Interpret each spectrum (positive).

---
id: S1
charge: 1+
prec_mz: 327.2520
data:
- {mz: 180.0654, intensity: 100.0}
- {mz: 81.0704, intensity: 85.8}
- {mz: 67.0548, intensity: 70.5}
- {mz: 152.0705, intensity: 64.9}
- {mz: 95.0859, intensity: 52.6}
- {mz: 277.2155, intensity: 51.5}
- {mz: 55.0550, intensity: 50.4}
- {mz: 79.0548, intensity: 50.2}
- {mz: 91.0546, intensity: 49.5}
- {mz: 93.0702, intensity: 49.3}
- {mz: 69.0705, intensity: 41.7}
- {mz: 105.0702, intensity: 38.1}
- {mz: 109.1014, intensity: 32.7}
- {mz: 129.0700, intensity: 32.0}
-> Ion C19H35O4+, likely [M+H]+ of C19H34O4; structure open. Class: Fatty Acyls. (p = 0.74). Retention time: 2.7 min.
Peak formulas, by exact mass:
129.0700 = C10H9+
109.1014 = C8H13+
105.0702 = C8H9+
95.0859 = C7H11+
93.0702 = C7H9+
91.0546 = C7H7+
81.0704 = C6H9+
79.0548 = C6H7+
69.0705 = C5H9+
67.0548 = C5H7+
55.0550 = C4H7+

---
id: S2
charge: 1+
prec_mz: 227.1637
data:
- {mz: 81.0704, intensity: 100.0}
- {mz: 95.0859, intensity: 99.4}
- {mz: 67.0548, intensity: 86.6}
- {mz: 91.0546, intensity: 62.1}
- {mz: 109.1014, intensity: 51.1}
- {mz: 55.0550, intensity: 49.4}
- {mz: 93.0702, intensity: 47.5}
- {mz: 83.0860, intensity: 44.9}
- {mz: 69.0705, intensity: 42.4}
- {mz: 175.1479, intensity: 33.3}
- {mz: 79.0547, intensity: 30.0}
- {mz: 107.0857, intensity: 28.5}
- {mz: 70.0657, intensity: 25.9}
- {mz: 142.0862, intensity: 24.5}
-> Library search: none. No formula scored well. Small ions: 109.1014 C8H13+, 107.0857 C8H11+, 95.0859 C7H11+, 93.0702 C7H9+, 83.0860 C6H11+, 81.0704 C6H9+, 79.0547 C6H7+, 69.0705 C5H9+, 67.0548 C5H7+, 55.0550 C4H7+. Retention time: 2.7 min.

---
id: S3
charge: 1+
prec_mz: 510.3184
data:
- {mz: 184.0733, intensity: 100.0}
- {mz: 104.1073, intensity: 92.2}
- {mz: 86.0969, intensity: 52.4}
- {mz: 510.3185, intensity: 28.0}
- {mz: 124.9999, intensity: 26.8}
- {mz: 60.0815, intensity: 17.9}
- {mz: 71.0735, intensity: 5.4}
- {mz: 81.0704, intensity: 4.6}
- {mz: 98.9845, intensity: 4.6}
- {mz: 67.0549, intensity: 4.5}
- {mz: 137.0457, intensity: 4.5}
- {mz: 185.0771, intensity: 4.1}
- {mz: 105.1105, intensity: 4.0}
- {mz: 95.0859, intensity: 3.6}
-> Tentatively the lipid LPC 16:1;O (C24H48NO8P, [M+H]+). (p = 0.96). Retention time: 2.7 min.
Peak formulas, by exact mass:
510.3185 = C24H49NO8P+ precursor
184.0733 = C5H15NO4P+
137.0457 = C4H9O5+
124.9999 = C2H6O4P+
104.1073 = C5H14NO+
98.9845 = H4O4P+
86.0969 = C5H12N+
81.0704 = C6H9+
67.0549 = C5H7+
60.0815 = C3H10N+

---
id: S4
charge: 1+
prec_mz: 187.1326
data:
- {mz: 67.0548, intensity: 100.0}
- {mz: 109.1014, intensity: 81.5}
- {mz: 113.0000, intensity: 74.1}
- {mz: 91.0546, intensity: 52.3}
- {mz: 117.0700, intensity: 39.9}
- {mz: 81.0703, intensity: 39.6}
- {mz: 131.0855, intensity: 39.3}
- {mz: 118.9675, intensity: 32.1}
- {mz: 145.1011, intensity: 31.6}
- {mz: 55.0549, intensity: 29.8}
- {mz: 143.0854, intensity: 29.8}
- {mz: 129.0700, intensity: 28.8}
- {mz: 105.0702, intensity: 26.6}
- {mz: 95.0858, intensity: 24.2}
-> Ion C10H19O3+, likely [M+H]+ of C10H18O3; structure open. (p = 0.86). Retention time: 2.7 min.
Peak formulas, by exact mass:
117.0700 = C9H9+
109.1014 = C8H13+
105.0702 = C8H9+
95.0858 = C7H11+
91.0546 = C7H7+
81.0703 = C6H9+
67.0548 = C5H7+
55.0549 = C4H7+

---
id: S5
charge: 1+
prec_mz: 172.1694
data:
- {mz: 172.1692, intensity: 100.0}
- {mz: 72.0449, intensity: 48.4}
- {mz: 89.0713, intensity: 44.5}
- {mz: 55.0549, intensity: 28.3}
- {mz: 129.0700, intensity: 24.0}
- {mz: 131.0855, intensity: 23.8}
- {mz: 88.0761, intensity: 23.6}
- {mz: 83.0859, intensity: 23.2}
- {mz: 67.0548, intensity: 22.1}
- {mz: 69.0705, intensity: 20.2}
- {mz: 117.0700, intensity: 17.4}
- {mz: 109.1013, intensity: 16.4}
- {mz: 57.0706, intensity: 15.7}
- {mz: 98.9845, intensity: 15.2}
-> Ion C10H22NO+, likely [M+H]+ of C10H21NO; structure open. (p = 0.88). Retention time: 2.7 min.
Possible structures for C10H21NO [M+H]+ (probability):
Decanamide, CCCCCCCCCC(N)=O: 0.12
not listed: 0.88
Peak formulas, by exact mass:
172.1692 = C10H22NO+ precursor
109.1013 = C8H13+
88.0761 = C4H10NO+
83.0859 = C6H11+
72.0449 = C3H6NO+
69.0705 = C5H9+
67.0548 = C5H7+
57.0706 = C4H9+
55.0549 = C4H7+

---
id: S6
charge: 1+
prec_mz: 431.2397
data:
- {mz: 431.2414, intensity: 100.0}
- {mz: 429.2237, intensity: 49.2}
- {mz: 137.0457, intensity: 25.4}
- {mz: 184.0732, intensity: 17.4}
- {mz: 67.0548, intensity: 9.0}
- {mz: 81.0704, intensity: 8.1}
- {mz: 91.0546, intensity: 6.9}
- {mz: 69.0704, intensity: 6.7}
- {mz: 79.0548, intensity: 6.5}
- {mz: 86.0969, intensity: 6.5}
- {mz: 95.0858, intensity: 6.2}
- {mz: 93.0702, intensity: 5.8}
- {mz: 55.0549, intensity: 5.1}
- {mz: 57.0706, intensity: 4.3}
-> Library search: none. No formula scored well. Small ions: 95.0858 C7H11+, 93.0702 C7H9+, 91.0546 C7H7+, 86.0969 C5H12N+, 81.0704 C6H9+, 79.0548 C6H7+, 69.0704 C5H9+, 67.0548 C5H7+, 57.0706 C4H9+, 55.0549 C4H7+. Retention time: 2.7 min.

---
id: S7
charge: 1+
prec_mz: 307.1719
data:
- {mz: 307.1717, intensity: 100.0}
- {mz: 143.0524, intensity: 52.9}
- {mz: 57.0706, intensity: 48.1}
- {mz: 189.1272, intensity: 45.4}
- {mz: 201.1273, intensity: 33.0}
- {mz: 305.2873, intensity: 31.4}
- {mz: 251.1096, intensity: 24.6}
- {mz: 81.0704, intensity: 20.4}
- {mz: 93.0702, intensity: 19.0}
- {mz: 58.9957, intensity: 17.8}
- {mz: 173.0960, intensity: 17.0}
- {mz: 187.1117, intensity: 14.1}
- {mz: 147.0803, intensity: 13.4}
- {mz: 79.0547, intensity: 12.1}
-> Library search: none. No formula scored well. Losses from the precursor: C4H8 to 251.1096. Small ions: 93.0702 C7H9+, 81.0704 C6H9+, 79.0547 C6H7+, 57.0706 C4H9+. Retention time: 2.7 min.

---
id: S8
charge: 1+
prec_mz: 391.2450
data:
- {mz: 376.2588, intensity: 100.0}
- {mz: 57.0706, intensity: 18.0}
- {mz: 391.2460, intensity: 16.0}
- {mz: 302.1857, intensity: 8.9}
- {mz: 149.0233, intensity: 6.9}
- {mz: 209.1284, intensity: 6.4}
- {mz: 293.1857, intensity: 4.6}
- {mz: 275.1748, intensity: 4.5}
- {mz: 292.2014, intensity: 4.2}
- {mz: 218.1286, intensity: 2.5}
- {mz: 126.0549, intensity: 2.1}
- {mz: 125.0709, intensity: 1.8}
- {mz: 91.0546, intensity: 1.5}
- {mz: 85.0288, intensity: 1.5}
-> Best ion formula, uncertain: C21H36NaO5+. Another ion of the same compound would help confirm this. Much of the strong signal is not assigned to this ion. Retention time: 2.7 min.

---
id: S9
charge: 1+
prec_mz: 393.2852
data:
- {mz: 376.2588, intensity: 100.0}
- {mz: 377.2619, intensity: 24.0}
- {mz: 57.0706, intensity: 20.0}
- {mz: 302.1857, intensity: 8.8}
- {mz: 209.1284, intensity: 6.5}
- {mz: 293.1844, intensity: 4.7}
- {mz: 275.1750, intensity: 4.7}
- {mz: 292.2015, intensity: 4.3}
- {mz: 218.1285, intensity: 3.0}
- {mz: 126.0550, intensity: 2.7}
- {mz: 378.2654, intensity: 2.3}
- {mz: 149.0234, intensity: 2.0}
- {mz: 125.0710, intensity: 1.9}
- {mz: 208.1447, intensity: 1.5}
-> Tentatively CC(C)(C)C(=O)Nc1cc(NC(=O)C(C)(C)C)cc(NC(=O)C(C)(C)C)c1 (C21H33N3O3, [M+NH4]+). Class: Benzene and substituted derivatives. (p = 0.66). Retention time: 2.7 min.
Possible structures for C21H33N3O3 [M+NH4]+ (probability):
CC(C)(C)C(=O)Nc1cc(NC(=O)C(C)(C)C)cc(NC(=O)C(C)(C)C)c1: 0.66
N-[3,5-bis(2-methylbutanoylamino)phenyl]-2-methylbutanamide, CCC(C)C(=O)Nc1cc(NC(=O)C(C)CC)cc(NC(=O)C(C)CC)c1: 0.05
not listed: 0.29
Peak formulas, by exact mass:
376.2588 = C21H34N3O3+
292.2015 = C16H26N3O2+
275.1750 = C16H23N2O2+
209.1284 = C11H17N2O2+
57.0706 = C4H9+

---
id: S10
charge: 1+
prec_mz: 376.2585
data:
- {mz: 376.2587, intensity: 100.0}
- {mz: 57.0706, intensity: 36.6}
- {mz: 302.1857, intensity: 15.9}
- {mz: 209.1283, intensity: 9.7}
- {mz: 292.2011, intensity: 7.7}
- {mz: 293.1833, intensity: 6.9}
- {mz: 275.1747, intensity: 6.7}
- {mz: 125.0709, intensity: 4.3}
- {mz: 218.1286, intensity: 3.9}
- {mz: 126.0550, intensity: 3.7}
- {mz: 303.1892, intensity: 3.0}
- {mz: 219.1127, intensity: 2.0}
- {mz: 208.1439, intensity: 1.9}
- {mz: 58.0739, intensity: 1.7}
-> [M+H]+ of C21H33N3O3, probably CC(C)(C)C(=O)Nc1cc(NC(=O)C(C)(C)C)cc(NC(=O)C(C)(C)C)c1. Class: Benzene and substituted derivatives. (p = 0.75). Retention time: 2.7 min.
Possible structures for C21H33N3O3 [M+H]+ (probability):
CC(C)(C)C(=O)Nc1cc(NC(=O)C(C)(C)C)cc(NC(=O)C(C)(C)C)c1: 0.75
not listed: 0.25
Peak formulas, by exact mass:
376.2587 = C21H34N3O3+ precursor
302.1857 = C17H24N3O2+
219.1127 = C12H15N2O2+
218.1286 = C12H16N3O+
209.1283 = C11H17N2O2+
126.0550 = C6H8NO2+
125.0709 = C6H9N2O+
57.0706 = C4H9+ (*C(C)(C)C)

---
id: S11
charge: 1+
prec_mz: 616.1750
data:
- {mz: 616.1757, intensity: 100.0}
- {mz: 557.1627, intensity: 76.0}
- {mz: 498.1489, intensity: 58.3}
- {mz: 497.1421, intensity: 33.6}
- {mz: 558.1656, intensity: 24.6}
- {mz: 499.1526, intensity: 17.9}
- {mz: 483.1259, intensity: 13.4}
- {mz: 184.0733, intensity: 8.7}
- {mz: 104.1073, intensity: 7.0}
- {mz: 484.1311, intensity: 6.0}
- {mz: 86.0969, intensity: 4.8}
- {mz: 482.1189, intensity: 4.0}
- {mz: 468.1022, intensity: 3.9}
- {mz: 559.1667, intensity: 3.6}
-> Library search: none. No formula scored well. Small ions: 104.1073 C5H14NO+, 86.0969 C5H12N+. Retention time: 2.7 min.

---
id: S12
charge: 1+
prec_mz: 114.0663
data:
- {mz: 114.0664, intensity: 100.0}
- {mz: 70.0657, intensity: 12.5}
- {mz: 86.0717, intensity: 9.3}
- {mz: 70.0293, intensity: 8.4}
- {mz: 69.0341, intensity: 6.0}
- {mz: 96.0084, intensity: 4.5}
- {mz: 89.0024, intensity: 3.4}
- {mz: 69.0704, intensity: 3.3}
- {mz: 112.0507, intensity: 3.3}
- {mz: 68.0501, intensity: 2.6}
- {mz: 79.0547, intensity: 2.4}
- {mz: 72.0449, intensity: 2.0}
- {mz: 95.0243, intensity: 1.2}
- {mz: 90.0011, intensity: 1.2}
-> Ion C4H8N3O+, likely [M+H]+ of C4H7N3O; structure open. Retention time: 2.7 min.

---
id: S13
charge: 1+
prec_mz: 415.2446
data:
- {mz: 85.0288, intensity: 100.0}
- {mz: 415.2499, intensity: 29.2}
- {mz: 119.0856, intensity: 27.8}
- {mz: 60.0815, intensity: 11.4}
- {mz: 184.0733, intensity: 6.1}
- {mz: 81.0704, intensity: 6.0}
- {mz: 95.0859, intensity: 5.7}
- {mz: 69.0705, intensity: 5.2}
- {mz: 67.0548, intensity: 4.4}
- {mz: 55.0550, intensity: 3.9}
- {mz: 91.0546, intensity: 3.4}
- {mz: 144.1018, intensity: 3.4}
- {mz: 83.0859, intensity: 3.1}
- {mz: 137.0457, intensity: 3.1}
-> Best ion formula, uncertain: C23H36NaO5+. Another ion of the same compound would help confirm this. (p = 0.65). Retention time: 2.8 min.
Peak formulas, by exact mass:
415.2499 = C23H36NaO5+ precursor
119.0856 = C9H11+
95.0859 = C7H11+
85.0288 = C4H5O2+
81.0704 = C6H9+
69.0705 = C5H9+
67.0548 = C5H7+

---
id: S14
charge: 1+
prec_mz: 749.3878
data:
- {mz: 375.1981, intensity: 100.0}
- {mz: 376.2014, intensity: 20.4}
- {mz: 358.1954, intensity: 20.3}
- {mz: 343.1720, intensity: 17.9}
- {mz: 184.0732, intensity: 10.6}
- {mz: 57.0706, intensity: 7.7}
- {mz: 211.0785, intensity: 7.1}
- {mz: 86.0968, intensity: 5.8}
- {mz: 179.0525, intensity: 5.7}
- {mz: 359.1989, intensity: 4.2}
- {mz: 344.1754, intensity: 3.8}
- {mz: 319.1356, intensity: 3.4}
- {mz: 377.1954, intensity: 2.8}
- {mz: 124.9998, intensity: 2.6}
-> Possibly a dimer of the ion at 375.1981. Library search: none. Candidate ion formulas, none certain: C35H61N2O13S+ (97% of fragment height). Small ions: 86.0968 C5H12N+, 57.0706 C4H9+. Retention time: 2.8 min.

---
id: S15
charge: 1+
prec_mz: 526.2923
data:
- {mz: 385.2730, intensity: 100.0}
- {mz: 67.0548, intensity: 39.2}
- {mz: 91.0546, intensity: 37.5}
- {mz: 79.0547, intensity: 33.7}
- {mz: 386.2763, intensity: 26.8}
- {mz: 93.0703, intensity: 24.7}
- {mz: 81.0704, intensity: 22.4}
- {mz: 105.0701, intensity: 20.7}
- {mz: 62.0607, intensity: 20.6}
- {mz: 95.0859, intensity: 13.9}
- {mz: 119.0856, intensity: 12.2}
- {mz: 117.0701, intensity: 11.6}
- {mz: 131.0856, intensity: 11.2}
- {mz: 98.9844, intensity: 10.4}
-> The ion is C27H45NO7P+. Class: Glycerophospholipids. (p = 1.00). Retention time: 2.8 min.
Peak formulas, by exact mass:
131.0856 = C10H11+
119.0856 = C9H11+
117.0701 = C9H9+
105.0701 = C8H9+
98.9844 = H4O4P+
95.0859 = C7H11+
93.0703 = C7H9+
91.0546 = C7H7+
81.0704 = C6H9+
79.0547 = C6H7+
67.0548 = C5H7+
62.0607 = C2H8NO+

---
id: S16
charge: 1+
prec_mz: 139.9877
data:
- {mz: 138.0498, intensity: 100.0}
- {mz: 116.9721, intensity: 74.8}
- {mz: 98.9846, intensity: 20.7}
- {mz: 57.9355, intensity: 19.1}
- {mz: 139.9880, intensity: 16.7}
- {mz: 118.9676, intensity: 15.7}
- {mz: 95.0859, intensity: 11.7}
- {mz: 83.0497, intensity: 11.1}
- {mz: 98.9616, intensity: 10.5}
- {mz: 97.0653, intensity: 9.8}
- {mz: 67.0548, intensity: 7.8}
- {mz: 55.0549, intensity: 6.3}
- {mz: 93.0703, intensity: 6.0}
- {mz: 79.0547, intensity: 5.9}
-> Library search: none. No formula scored well. Retention time: 2.8 min.

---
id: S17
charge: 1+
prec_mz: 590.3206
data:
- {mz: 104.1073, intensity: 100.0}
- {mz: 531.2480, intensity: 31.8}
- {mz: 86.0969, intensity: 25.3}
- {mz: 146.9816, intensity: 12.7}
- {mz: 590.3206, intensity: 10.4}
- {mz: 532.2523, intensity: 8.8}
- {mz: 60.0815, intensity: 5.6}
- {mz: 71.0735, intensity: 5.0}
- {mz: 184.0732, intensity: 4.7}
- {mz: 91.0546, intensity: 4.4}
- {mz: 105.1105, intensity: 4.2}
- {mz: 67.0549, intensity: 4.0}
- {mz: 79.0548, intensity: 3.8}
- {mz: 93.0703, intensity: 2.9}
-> Tentatively the lipid LPC 22:6 (C30H50NO7P, [M+Na]+). (p = 0.70). Retention time: 2.8 min.
Peak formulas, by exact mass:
590.3206 = C30H50NNaO7P+ precursor
531.2480 = C27H41NaO7P+
146.9816 = C2H5NaO4P+
104.1073 = C5H14NO+
91.0546 = C7H7+
86.0969 = C5H12N+
67.0549 = C5H7+
60.0815 = C3H10N+

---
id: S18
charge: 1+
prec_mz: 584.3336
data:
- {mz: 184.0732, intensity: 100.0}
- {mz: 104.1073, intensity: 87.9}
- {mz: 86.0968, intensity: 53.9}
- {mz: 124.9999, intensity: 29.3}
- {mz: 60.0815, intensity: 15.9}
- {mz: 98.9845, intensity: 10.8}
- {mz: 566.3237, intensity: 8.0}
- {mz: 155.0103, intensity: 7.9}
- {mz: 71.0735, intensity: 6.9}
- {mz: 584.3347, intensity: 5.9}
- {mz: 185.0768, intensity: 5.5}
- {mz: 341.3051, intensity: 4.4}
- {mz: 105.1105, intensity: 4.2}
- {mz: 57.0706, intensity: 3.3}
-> Tentatively the lipid LPC 22:6;O (C30H50NO8P, [M+H]+). (p = 0.59). Retention time: 2.8 min.
Peak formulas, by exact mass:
584.3347 = C30H51NO8P+ precursor
566.3237 = C30H49NO7P+
341.3051 = C21H41O3+
184.0732 = C5H15NO4P+
155.0103 = C3H8O5P+
124.9999 = C2H6O4P+
104.1073 = C5H14NO+
98.9845 = H4O4P+
86.0968 = C5H12N+
60.0815 = C3H10N+

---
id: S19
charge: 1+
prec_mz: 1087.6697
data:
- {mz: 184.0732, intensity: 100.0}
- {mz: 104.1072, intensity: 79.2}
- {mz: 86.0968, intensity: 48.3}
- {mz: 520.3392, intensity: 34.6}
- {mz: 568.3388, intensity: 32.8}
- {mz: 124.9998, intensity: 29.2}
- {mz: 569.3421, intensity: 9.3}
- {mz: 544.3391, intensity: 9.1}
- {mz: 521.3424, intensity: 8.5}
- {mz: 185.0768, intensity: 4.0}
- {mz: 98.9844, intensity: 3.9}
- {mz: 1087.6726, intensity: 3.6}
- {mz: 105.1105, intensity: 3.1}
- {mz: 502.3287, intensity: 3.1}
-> Best ion formula, uncertain: C56H101N2O14P2+. (p = 0.59). Retention time: 2.8 min.
Peak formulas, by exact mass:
1087.6726 = C56H101N2O14P2+ precursor
184.0732 = C5H15NO4P+
124.9998 = C2H6O4P+
104.1072 = C5H14NO+
86.0968 = C5H12N+

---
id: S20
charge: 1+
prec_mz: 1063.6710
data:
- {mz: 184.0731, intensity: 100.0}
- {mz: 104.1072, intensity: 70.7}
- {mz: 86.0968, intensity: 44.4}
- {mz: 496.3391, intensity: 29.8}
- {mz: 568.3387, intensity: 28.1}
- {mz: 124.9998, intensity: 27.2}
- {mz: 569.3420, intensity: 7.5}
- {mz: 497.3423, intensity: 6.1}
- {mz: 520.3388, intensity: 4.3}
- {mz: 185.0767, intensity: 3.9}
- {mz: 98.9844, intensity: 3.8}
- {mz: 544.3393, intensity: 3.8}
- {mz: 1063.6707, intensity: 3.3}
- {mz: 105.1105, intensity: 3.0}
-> Best ion formula, uncertain: C54H101N2O14P2+. (p = 0.51). Retention time: 2.8 min.
Peak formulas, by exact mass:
1063.6707 = C54H101N2O14P2+ precursor
184.0731 = C5H15NO4P+
124.9998 = C2H6O4P+
104.1072 = C5H14NO+
86.0968 = C5H12N+

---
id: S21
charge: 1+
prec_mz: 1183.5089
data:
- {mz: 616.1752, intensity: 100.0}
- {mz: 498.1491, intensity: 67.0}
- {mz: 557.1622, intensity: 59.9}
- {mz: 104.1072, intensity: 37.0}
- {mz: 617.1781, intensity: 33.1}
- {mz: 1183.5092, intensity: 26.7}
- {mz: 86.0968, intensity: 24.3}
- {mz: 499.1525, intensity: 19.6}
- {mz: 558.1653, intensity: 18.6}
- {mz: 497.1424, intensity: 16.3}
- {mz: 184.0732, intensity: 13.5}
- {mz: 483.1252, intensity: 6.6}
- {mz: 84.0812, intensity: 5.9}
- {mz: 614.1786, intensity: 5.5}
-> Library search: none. No formula scored well. Small ions: 104.1072 C5H14NO+, 86.0968 C5H12N+, 84.0812 C5H10N+. Commonly read as 104.1072 (choline), though other structures fit. Retention time: 2.8 min.

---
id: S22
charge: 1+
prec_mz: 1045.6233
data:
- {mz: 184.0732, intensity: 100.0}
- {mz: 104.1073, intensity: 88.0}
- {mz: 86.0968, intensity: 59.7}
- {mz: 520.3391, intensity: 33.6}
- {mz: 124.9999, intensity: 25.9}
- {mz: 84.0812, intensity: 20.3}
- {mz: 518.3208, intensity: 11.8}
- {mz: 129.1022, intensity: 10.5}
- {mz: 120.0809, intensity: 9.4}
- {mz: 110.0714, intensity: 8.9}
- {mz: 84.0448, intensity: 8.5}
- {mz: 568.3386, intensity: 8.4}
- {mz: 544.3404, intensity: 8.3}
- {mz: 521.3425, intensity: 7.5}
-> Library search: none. No formula scored well. Small ions: 120.0809 C8H10N+, 110.0714 C5H8N3+, 104.1073 C5H14NO+, 86.0968 C5H12N+, 84.0812 C5H10N+, 84.0448 C4H6NO+. Commonly read as 104.1073 (choline), 84.0812 (lysine or pipecolate immonium), though other structures fit. Retention time: 2.8 min.

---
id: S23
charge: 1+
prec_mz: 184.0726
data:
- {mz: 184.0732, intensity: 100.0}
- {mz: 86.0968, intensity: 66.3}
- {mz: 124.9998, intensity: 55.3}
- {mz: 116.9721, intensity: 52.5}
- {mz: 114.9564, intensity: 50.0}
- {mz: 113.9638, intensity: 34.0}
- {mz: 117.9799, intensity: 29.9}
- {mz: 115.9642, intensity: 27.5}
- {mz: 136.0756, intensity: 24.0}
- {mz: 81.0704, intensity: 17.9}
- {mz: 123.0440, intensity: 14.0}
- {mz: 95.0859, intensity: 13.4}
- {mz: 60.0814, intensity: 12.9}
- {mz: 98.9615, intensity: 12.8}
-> The ion is C5H15NO4P+. Possibly formed in the source. Retention time: 2.8 min.

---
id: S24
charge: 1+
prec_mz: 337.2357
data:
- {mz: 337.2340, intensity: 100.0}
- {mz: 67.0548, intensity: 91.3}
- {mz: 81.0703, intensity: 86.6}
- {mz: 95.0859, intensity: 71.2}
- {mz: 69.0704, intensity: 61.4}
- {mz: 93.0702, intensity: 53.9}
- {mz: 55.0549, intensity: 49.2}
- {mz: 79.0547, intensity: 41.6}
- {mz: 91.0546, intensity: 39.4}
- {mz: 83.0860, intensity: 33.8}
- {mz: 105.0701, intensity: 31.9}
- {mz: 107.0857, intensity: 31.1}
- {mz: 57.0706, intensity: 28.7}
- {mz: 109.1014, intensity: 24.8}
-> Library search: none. No formula scored well. Small ions: 109.1014 C8H13+, 107.0857 C8H11+, 105.0701 C8H9+, 95.0859 C7H11+, 93.0702 C7H9+, 91.0546 C7H7+, 83.0860 C6H11+, 81.0703 C6H9+, 79.0547 C6H7+, 69.0704 C5H9+, 67.0548 C5H7+, 57.0706 C4H9+, 55.0549 C4H7+. Commonly read as 91.0546 (benzyl or tropylium), though other structures fit. Retention time: 2.8 min.

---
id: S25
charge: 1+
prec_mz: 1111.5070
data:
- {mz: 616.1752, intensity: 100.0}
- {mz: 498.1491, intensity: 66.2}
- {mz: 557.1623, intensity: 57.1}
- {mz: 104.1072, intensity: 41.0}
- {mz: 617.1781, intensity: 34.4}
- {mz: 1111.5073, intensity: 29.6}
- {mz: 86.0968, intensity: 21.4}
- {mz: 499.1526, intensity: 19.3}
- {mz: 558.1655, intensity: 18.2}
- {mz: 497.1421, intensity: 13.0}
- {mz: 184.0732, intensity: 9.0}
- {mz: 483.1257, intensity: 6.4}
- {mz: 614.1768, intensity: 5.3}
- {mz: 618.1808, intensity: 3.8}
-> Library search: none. No formula scored well. Small ions: 104.1072 C5H14NO+, 86.0968 C5H12N+. Commonly read as 104.1072 (choline), though other structures fit. Retention time: 2.8 min.

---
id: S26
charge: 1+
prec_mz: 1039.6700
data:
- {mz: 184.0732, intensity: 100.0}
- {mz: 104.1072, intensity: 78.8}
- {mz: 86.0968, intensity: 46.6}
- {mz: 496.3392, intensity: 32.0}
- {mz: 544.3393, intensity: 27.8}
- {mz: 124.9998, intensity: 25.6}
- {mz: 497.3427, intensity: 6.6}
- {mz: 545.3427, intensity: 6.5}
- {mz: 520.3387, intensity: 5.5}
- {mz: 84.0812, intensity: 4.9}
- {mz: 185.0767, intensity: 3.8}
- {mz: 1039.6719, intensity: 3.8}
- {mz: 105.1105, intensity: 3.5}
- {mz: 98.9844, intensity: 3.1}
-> Best ion formula, uncertain: C52H101N2O14P2+. (p = 0.80). Retention time: 2.8 min.
Peak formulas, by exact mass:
1039.6719 = C52H101N2O14P2+ precursor
184.0732 = C5H15NO4P+
124.9998 = C2H6O4P+
104.1072 = C5H14NO+
86.0968 = C5H12N+
84.0812 = C5H10N+

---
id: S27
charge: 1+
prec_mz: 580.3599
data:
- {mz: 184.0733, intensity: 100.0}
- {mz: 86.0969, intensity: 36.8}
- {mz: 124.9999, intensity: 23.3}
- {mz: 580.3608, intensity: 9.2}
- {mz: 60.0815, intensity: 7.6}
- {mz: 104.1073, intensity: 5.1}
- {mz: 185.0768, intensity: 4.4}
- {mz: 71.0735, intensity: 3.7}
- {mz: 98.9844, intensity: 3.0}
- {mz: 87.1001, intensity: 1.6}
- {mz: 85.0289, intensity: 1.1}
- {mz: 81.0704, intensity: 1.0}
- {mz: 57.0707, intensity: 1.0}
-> Ion C28H55NO9P+, likely [M+H]+ of C28H54NO9P; structure open. Class: Glycerophospholipids. (p = 0.80). Retention time: 2.9 min.
Peak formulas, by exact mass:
580.3608 = C28H55NO9P+ precursor
184.0733 = C5H15NO4P+
124.9999 = C2H6O4P+
104.1073 = C5H14NO+
86.0969 = C5H12N+
60.0815 = C3H10N+

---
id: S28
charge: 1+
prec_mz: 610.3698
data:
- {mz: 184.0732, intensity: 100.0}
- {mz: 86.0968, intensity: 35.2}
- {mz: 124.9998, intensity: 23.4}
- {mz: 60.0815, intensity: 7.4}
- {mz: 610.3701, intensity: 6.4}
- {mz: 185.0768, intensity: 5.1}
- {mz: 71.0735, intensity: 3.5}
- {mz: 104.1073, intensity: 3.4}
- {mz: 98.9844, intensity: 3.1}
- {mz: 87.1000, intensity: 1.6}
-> Tentatively the lipid PC 21:1;O2 (C29H56NO10P, [M+H]+). (p = 0.97). Retention time: 2.9 min.
Peak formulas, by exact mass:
610.3701 = C29H57NO10P+ precursor
184.0732 = C5H15NO4P+
124.9998 = C2H6O4P+
86.0968 = C5H12N+
60.0815 = C3H10N+

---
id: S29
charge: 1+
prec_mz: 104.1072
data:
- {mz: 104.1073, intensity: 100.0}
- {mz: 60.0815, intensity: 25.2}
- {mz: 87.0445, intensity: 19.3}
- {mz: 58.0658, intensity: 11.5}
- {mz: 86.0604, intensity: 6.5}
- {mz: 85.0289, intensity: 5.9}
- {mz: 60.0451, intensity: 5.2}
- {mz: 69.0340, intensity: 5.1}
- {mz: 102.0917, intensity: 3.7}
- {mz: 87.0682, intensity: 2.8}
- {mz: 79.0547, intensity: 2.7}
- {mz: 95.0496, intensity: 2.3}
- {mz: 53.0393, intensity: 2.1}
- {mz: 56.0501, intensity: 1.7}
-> Best ion formula, uncertain: C5H14NO+. Possibly formed in the source. Retention time: 2.9 min.

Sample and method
Organism: Mus musculus
Mass spectrometer: Q Exactive
Sample: latitude and longitude as deposited: 35.19 N, 97.44 W; extract: methanol-water (1:1); method: C8 column, positive mode, Q Exactive; material: heart slices; treatment: vehicle
Dataset: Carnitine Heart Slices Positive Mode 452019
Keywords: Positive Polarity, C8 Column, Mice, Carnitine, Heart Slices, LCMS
